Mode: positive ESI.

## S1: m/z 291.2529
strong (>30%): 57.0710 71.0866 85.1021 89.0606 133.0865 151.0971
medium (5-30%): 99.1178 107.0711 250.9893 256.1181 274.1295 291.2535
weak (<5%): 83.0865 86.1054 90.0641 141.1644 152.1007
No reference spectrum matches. No formula scored well. Fragments with one fitting formula: 133.0865 C6H13O3+, 107.0711 C4H11O3+, 99.1178 C7H15+, 89.0606 C4H9O2+, 85.1021 C6H13+, 71.0866 C5H11+. Eluted at 1.6 min.

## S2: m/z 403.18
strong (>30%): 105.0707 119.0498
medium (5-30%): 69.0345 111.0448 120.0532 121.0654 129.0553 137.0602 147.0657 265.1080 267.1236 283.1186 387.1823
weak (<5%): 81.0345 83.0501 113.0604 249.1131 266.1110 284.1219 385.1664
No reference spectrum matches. No formula scored well. Fragments with one fitting formula: 129.0553 C6H9O3+, 121.0654 C8H9O+, 111.0448 C6H7O2+, 105.0707 C8H9+, 69.0345 C4H5O+. Eluted at 1.3 min.

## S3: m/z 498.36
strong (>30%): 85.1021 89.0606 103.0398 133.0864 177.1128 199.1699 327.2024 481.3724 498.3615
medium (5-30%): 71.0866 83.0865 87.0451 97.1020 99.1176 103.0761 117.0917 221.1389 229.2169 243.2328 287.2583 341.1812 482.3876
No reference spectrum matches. No formula scored well. Fragments with one fitting formula: 133.0864 C6H13O3+, 117.0917 C6H13O2+, 103.0761 C5H11O2+, 103.0398 C4H7O3+, 99.1176 C7H15+, 97.1020 C7H13+, 89.0606 C4H9O2+, 87.0451 C4H7O2+, 85.1021 C6H13+, 83.0865 C6H11+, 71.0866 C5H11+. Eluted at 1.3 min.

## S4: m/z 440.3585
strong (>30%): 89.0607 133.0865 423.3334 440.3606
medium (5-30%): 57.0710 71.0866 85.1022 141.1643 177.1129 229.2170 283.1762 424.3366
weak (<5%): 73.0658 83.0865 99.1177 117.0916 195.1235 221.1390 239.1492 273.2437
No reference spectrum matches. No formula scored well. Fragments with one fitting formula: 141.1643 C10H21+, 133.0865 C6H13O3+, 89.0607 C4H9O2+, 85.1022 C6H13+, 71.0866 C5H11+. Eluted at 1.5 min.

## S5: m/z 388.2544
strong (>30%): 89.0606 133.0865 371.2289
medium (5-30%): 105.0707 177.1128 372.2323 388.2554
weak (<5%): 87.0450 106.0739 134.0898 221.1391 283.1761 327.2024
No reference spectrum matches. No formula scored well. Fragments with one fitting formula: 133.0865 C6H13O3+, 105.0707 C8H9+, 89.0606 C4H9O2+. Eluted at 1.5 min.

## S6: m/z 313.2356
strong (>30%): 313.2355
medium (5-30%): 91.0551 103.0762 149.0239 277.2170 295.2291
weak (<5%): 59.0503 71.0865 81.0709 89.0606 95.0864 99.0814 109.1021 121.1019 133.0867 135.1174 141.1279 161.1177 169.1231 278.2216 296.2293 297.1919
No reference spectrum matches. No formula scored well. Fragments with one fitting formula: 133.0867 C6H13O3+, 109.1021 C8H13+, 103.0762 C5H11O2+, 99.0814 C6H11O+, 95.0864 C7H11+, 91.0551 C7H7+, 89.0606 C4H9O2+, 81.0709 C6H9+, 71.0865 C5H11+. Eluted at 1.4 min.

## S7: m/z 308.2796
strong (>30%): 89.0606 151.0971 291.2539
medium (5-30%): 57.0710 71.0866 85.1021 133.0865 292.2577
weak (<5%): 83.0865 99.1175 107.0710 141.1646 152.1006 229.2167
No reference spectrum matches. No formula scored well. Fragments with one fitting formula: 89.0606 C4H9O2+, 85.1021 C6H13+, 71.0866 C5H11+. Eluted at 1.6 min.

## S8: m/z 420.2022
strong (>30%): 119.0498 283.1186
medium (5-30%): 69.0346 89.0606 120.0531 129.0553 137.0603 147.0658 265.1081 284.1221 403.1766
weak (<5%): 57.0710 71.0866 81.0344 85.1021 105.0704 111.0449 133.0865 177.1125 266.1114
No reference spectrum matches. No formula scored well. Fragments with one fitting formula: 129.0553 C6H9O3+, 89.0606 C4H9O2+, 69.0346 C4H5O+. Eluted at 1.3 min.

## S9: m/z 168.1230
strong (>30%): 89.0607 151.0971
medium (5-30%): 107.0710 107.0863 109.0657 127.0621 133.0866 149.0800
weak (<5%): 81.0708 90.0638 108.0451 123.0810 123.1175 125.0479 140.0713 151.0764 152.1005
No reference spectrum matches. No formula scored well. Fragments with one fitting formula: 107.0710 C4H11O3+. Eluted at 1.6 min.

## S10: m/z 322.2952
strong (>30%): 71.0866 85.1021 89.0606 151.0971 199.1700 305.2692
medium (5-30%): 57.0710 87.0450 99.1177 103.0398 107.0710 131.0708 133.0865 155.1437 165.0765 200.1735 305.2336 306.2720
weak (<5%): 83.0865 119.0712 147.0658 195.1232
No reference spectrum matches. No formula scored well. Fragments with one fitting formula: 107.0710 C4H11O3+, 103.0398 C4H7O3+, 99.1177 C7H15+, 89.0606 C4H9O2+, 87.0450 C4H7O2+, 85.1021 C6H13+, 71.0866 C5H11+. Eluted at 1.5 min.

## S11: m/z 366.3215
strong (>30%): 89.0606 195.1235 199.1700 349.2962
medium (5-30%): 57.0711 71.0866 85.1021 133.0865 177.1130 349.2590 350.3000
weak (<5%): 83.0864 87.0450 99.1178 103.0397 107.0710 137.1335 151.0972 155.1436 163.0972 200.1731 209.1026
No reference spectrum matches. No formula scored well. Fragments with one fitting formula: 133.0865 C6H13O3+, 89.0606 C4H9O2+, 85.1021 C6H13+, 71.0866 C5H11+. Eluted at 1.5 min.

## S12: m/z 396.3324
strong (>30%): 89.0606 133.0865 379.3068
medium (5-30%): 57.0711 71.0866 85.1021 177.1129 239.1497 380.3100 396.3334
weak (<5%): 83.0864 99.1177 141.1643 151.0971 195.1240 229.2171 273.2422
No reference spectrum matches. No formula scored well. Fragments with one fitting formula: 133.0865 C6H13O3+, 89.0606 C4H9O2+, 85.1021 C6H13+, 71.0866 C5H11+. Eluted at 1.5 min.

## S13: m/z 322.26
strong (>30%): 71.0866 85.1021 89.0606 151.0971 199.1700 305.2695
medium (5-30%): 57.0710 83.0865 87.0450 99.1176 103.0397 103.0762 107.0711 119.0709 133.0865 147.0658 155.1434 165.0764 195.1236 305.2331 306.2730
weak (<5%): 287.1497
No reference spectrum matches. No formula scored well. Fragments with one fitting formula: 133.0865 C6H13O3+, 119.0709 C5H11O3+, 107.0711 C4H11O3+, 103.0762 C5H11O2+, 103.0397 C4H7O3+, 99.1176 C7H15+, 89.0606 C4H9O2+, 87.0450 C4H7O2+, 85.1021 C6H13+, 83.0865 C6H11+, 71.0866 C5H11+. Eluted at 1.3 min.

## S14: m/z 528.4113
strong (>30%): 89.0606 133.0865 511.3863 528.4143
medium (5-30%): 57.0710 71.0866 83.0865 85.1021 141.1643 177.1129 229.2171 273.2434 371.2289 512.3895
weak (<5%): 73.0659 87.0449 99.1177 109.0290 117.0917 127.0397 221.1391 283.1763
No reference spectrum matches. No formula scored well. Fragments with one fitting formula: 141.1643 C10H21+, 133.0865 C6H13O3+, 117.0917 C6H13O2+, 99.1177 C7H15+, 89.0606 C4H9O2+, 85.1021 C6H13+, 83.0865 C6H11+, 73.0659 C4H9O+, 71.0866 C5H11+. Eluted at 1.5 min.

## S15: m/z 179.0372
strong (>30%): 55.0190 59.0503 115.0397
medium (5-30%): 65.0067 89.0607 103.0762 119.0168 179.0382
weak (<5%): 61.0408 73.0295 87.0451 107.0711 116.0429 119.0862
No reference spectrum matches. No formula scored well. Fragments with one fitting formula: 115.0397 C5H7O3+, 103.0762 C5H11O2+, 89.0607 C4H9O2+. Eluted at 1.5 min.

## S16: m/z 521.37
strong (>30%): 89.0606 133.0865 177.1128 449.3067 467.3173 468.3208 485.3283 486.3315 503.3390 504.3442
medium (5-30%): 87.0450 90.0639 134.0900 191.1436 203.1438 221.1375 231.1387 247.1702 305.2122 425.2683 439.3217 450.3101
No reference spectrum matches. No formula scored well. Fragments with one fitting formula: 133.0865 C6H13O3+, 89.0606 C4H9O2+, 87.0450 C4H7O2+. Eluted at 1.5 min.

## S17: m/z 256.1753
strong (>30%): 89.0606 133.0865 239.1497
medium (5-30%): 151.0971 177.1128 240.1532
weak (<5%): 195.1236
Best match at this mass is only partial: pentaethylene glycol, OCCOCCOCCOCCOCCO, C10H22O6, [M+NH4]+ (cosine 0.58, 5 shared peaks). No formula scored well. Eluted at 1.5 min.

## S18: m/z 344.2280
strong (>30%): 89.0606 133.0865 327.2025
medium (5-30%): 177.1128 328.2059
weak (<5%): 134.0900 221.1391 239.1499 283.1762 344.2290
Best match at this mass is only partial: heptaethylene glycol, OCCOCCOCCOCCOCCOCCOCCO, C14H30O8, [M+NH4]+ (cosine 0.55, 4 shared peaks). No formula scored well. Fragments with one fitting formula: 133.0865 C6H13O3+, 89.0606 C4H9O2+. Eluted at 1.5 min.

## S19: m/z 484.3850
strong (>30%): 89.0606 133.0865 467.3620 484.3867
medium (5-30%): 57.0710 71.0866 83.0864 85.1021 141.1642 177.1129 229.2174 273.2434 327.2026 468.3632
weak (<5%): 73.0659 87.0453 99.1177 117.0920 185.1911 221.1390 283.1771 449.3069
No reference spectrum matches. No formula scored well. Fragments with one fitting formula: 141.1642 C10H21+, 133.0865 C6H13O3+, 117.0920 C6H13O2+, 99.1177 C7H15+, 89.0606 C4H9O2+, 85.1021 C6H13+, 83.0864 C6H11+, 71.0866 C5H11+. Eluted at 1.5 min.

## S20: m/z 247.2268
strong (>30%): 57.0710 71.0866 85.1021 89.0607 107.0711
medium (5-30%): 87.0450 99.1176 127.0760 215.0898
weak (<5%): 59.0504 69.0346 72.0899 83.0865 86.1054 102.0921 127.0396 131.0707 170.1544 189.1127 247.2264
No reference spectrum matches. No formula scored well. Fragments with one fitting formula: 107.0711 C4H11O3+, 99.1176 C7H15+, 89.0607 C4H9O2+, 85.1021 C6H13+, 71.0866 C5H11+. Eluted at 1.6 min.

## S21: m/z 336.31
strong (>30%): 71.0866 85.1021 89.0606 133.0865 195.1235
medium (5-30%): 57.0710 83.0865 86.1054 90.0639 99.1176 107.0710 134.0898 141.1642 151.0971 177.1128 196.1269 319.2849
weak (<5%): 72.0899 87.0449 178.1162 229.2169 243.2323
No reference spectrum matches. No formula scored well. Fragments with one fitting formula: 133.0865 C6H13O3+, 107.0710 C4H11O3+, 99.1176 C7H15+, 89.0606 C4H9O2+, 85.1021 C6H13+, 83.0865 C6H11+, 71.0866 C5H11+. Eluted at 1.4 min.

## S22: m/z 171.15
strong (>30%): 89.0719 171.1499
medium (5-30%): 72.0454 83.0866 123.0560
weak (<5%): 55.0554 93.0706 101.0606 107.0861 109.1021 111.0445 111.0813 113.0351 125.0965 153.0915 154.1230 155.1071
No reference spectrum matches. No formula scored well. Fragments with one fitting formula: 125.0965 C8H13O+, 111.0813 C7H11O+, 109.1021 C8H13+, 89.0719 C3H9N2O+, 83.0866 C6H11+, 72.0454 C3H6NO+. Eluted at 1.6 min.

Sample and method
Species: Avena barbata
MS platform: Q Exactive
Preparation in this study: Root exudates extracted with methanol; LC-MS/MS on Q Exactive in positive ionization mode.
Setting: hydroponic culture
Time: 9 weeks
Material: root exudate
Method: positive mode, MS/MS, Q Exactive
Extract: methanol
Project: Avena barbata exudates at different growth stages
Tags: Plant exudates, LCMS, Avena
Accession: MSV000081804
